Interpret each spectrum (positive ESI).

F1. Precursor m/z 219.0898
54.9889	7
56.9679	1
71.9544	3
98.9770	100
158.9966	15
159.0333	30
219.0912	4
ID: Reads as metal adduct ion. Estimated probability 0.71. RT = 18.4 min

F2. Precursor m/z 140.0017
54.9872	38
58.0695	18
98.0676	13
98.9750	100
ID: Reads as inorganic or metal-containing ion. Estimated probability 0.80. RT = 18.7 min

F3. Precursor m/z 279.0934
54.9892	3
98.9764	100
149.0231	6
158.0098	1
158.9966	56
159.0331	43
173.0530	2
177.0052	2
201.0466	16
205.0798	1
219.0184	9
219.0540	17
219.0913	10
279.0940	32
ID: Composition C18H16OP+; not identified further. Much of the strong signal is not assigned to this ion. RT = 18.2 min

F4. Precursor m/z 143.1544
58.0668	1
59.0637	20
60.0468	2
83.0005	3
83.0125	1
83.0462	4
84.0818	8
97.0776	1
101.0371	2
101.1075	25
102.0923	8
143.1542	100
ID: C8H19N2+; most likely C8H18N2 as [M+H]+. No structure assigned. RT = 18.7 min

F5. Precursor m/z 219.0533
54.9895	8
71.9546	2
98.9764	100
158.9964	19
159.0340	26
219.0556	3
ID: Reads as metal adduct ion. Estimated probability 0.60. RT = 18.2 min

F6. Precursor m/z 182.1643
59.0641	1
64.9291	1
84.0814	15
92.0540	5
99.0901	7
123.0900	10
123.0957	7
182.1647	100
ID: Ion formula probably C10H20N3+. RT = 18.4 min

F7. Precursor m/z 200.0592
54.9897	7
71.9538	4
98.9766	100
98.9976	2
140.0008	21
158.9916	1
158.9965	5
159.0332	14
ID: Probably not a sample metabolite as such: calcium adduct ion, CaC7H14NO3+. Estimated probability 0.58. RT = 18.7 min

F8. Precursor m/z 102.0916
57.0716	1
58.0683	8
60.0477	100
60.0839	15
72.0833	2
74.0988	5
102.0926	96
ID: Ion formula probably C5H12NO+. RT = 18.4 min

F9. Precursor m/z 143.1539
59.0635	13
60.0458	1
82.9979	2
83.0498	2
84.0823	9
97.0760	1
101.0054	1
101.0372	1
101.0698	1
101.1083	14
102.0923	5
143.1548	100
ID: Ion formula probably C8H19N2+. This spectrum alone may not be enough to confirm it. RT = 18.2 min

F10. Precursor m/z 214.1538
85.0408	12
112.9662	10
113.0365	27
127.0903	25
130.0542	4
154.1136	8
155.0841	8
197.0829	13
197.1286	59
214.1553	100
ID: Composition C10H20N3O2+; not identified further. A better scan would help confirm this. RT = 18.4 min

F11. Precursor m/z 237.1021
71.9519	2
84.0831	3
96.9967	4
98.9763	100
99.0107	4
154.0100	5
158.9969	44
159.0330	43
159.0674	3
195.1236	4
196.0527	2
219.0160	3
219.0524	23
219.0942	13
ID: Probably not a sample metabolite as such: calcium adduct ion, CaC9H20NO2Na+. Estimated probability 0.69. RT = 18.3 min

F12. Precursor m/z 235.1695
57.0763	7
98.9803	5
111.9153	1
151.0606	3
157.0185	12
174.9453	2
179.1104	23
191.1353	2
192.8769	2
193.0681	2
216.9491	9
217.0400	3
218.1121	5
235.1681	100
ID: Ion formula probably C15H23O2+. RT = 18.3 min

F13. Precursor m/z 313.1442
65.0379	1
91.0552	84	C7H7+
121.0262	3
149.0237	100	C8H5O3+
192.9052	1
205.0869	22	C12H13O3+
234.8996	11
239.0732	4
271.9318	2
294.8437	2
294.8606	3
313.1443	43	C19H21O4+ precursor
ID: Likely Benzyl butyl phthalate, CCCCOC(=O)c1ccccc1C(=O)OCc1ccccc1 or a close isomer (C19H20O4, [M+H]+). Class: Benzene and substituted derivatives. Estimated probability 0.81. RT = 18.6 min.
Possible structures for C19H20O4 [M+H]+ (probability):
  Benzyl butyl phthalate, CCCCOC(=O)c1ccccc1C(=O)OCc1ccccc1: 45%
  not listed: 55%

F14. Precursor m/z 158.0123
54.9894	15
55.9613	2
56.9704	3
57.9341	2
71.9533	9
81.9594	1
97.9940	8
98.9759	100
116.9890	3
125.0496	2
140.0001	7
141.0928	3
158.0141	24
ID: Reads as inorganic or metal-containing ion. Estimated probability 0.80. RT = 18.5 min

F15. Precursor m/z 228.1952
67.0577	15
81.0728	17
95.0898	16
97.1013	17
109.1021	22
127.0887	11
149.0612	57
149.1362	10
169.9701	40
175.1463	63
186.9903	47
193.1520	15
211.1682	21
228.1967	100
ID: Mass differences fit NH3 to 211.1682. Fragments with one fitting formula: 109.1021 C8H13+, 97.1013 C7H13+. RT = 18.4 min

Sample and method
Run details: run type: standard; method: positive mode; material: lipid standards
Data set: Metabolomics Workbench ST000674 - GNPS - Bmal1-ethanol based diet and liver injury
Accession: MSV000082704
